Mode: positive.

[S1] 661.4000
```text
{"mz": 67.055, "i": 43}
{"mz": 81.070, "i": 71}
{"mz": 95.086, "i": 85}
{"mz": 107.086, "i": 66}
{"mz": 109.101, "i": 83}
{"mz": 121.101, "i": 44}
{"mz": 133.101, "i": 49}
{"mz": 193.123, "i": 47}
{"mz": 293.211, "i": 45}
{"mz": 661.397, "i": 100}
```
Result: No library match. Ranked ion formulas (unconfirmed): C30H61O15+ (score 0.14, explains 96%). By mass alone: 133.101 C10H13+, 121.101 C9H13+, 109.101 C8H13+, 107.086 C8H11+, 95.086 C7H11+, 81.070 C6H9+, 67.055 C5H7+. Retention time: 5.6 min.

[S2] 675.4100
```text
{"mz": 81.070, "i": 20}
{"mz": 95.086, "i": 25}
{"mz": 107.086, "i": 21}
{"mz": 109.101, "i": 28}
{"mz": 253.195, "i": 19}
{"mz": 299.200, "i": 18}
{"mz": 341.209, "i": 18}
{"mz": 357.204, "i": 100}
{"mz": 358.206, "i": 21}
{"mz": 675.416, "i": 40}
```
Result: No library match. Formula: undetermined. By mass alone: 109.101 C8H13+, 107.086 C8H11+, 95.086 C7H11+, 81.070 C6H9+. Retention time: 5.6 min.

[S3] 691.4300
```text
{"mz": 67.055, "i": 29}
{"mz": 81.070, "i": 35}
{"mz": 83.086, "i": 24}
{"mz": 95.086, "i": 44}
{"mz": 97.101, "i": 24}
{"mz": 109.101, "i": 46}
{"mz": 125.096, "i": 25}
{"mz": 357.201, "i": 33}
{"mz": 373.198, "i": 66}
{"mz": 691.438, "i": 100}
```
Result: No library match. Formula: undetermined. By mass alone: 109.101 C8H13+, 97.101 C7H13+, 95.086 C7H11+, 83.086 C6H11+, 81.070 C6H9+, 67.055 C5H7+. Retention time: 5.6 min.

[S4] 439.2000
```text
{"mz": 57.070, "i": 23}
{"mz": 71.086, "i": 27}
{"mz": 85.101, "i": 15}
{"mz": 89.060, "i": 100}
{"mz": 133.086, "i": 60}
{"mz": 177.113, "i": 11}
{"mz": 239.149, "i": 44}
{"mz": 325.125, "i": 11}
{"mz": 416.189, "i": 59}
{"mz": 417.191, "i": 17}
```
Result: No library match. Formula: undetermined. By mass alone: 89.060 C4H9O2+, 85.101 C6H13+, 71.086 C5H11+, 57.070 C4H9+. Commonly read as 89.060 (polyethylene glycol unit), though other structures fit. Retention time: 5.6 min.

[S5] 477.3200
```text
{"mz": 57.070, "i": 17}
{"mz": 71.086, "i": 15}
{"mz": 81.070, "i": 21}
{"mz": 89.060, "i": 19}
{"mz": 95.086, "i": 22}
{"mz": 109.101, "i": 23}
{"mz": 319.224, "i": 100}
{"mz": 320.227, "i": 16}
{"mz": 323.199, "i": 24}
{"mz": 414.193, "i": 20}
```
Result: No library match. Formula: undetermined. By mass alone: 109.101 C8H13+, 95.086 C7H11+, 89.060 C4H9O2+, 81.070 C6H9+, 71.086 C5H11+, 57.070 C4H9+. Commonly read as 89.060 (polyethylene glycol unit), though other structures fit. Retention time: 5.6 min.

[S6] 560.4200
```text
{"mz": 81.070, "i": 28} <C6H9+>
{"mz": 83.086, "i": 22} <C6H11+>
{"mz": 95.086, "i": 23} <C7H11+>
{"mz": 97.101, "i": 38} <C7H13+>
{"mz": 109.101, "i": 21} <C8H13+>
{"mz": 125.096, "i": 36} <C8H13O+>
{"mz": 189.112, "i": 37} <C9H17O4+>
{"mz": 227.128, "i": 100} <C12H19O4+>
{"mz": 245.138, "i": 63} <C12H21O5+>
{"mz": 507.367, "i": 20} <C30H51O6+ (loss of 2 H2O + NH3)>
```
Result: Best ion formula, uncertain: C30H58NO8+. Retention time: 5.6 min.

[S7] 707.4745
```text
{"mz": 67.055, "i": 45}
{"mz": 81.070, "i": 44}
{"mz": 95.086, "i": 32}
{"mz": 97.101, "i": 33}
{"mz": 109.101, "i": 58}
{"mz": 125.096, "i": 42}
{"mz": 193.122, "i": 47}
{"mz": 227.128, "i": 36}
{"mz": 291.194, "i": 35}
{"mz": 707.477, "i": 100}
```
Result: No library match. Formula: undetermined. By mass alone: 109.101 C8H13+, 97.101 C7H13+, 95.086 C7H11+, 81.070 C6H9+, 67.055 C5H7+. Retention time: 5.6 min.

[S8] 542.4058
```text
{"mz": 67.055, "i": 48} <C5H7+>
{"mz": 81.070, "i": 28} <C6H9+>
{"mz": 95.086, "i": 29} <C7H11+>
{"mz": 109.101, "i": 85} <C8H13+>
{"mz": 173.118, "i": 29} <C9H17O3+>
{"mz": 229.144, "i": 100} <C12H21O4+>
{"mz": 279.231, "i": 26} <C18H31O2+>
{"mz": 353.269, "i": 28} <C21H37O4+ (loss of C9H19NO3)>
{"mz": 507.368, "i": 61} <C30H51O6+ (loss of H2O + NH3)>
{"mz": 508.371, "i": 23}
```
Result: Best ion formula, uncertain: C30H56NO7+. Retention time: 5.6 min.

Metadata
Instrument: Q Exactive
Study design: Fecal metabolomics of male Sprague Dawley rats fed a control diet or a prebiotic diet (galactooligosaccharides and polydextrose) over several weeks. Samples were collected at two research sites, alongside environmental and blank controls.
Material: bedding
Run type: medium control
Project: ONR RatStudy
